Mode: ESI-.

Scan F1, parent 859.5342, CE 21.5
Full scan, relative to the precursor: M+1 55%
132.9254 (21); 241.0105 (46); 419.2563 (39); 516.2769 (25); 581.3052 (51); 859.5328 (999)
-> Ion formula probably C45H80O13P-. RT 12.3 min.

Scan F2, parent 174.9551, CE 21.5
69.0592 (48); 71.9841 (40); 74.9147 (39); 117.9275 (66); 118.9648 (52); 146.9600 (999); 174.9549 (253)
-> Reads as inorganic or metal-containing ion. RT 12.4 min.

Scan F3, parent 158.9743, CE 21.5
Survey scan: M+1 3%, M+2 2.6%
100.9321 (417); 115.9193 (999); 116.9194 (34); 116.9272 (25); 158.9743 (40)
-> Reads as inorganic or metal-containing ion. RT 12.4 min.

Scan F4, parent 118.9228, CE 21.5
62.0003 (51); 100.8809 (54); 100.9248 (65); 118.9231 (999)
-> Reads as inorganic or metal-containing ion. A better scan would help confirm this. The spectrum may be mixed. RT 12.4 min.

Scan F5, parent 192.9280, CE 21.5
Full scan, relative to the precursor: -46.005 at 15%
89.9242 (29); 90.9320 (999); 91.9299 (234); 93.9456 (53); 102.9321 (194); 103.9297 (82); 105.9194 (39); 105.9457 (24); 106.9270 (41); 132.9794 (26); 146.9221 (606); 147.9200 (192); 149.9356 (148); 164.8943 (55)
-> Reads as inorganic or metal-containing ion. RT 12.4 min.

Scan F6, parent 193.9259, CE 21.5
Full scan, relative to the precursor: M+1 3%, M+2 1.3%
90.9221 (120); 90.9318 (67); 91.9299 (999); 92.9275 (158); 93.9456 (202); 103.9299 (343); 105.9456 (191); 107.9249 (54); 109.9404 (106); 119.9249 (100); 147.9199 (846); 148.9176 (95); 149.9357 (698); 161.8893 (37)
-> Reads as inorganic or metal-containing ion. RT 12.4 min.

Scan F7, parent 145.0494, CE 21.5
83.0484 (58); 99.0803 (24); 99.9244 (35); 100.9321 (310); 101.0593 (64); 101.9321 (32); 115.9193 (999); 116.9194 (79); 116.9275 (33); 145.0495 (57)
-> Reads as inorganic or metal-containing ion. The spectrum may be mixed. RT 12.4 min.

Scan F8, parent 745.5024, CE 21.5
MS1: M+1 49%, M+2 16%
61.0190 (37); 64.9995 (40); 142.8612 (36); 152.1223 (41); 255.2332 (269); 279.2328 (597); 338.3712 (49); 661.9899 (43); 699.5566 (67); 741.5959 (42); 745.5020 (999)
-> C40H74O10P-; most likely C40H75O10P as [M-H]-. No structure assigned. A better scan would help confirm this. RT 12.4 min.
Peak assignments: 745.5020 precursor; 279.2328 C18H31O2-; 255.2332 C16H31O2-

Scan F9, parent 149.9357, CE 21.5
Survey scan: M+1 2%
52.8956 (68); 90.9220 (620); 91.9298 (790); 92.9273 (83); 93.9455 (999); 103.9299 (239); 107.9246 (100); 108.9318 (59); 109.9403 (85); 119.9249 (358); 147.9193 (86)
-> Reads as inorganic or metal-containing ion. RT 12.4 min.

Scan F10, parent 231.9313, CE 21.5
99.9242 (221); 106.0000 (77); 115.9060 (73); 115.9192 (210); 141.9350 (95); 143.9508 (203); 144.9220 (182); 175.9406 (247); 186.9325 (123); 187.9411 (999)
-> Reads as inorganic or metal-containing ion. RT 12.5 min.

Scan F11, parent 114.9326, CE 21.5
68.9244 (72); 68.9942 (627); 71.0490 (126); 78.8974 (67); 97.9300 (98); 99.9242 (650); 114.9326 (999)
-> Reads as inorganic or metal-containing ion. A better scan would help confirm this. RT 12.5 min.

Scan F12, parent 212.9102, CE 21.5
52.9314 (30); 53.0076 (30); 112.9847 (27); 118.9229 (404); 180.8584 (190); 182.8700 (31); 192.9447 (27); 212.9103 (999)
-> Reads as inorganic or metal-containing ion. RT 12.5 min.

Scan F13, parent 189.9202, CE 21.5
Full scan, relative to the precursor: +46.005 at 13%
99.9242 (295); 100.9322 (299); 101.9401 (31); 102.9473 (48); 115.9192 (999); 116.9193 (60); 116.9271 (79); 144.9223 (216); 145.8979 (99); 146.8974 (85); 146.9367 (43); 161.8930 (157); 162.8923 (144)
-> Reads as inorganic or metal-containing ion. RT 12.5 min.

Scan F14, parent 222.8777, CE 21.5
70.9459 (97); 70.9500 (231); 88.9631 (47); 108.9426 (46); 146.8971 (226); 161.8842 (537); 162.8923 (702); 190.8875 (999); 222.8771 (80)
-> Reads as inorganic or metal-containing ion. RT 12.5 min.

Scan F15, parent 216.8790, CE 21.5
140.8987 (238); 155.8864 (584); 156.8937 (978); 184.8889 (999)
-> Reads as inorganic or metal-containing ion. RT 12.5 min.

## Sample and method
Source: Solanum lycopersicum
Instrument: Thermo Q Exactive Plus Orbitrap
Sample: method: C30 reversed phase, negative mode; extract: isopropanol/chloroform/methanol lipid extraction; material: roots; strain: Moneymaker; treatment: hypoxia (48 h waterlogging); chromatography: Reversed phase; Thermo Accucore C30 (150 x 2.1mm,2.6um)
Dataset: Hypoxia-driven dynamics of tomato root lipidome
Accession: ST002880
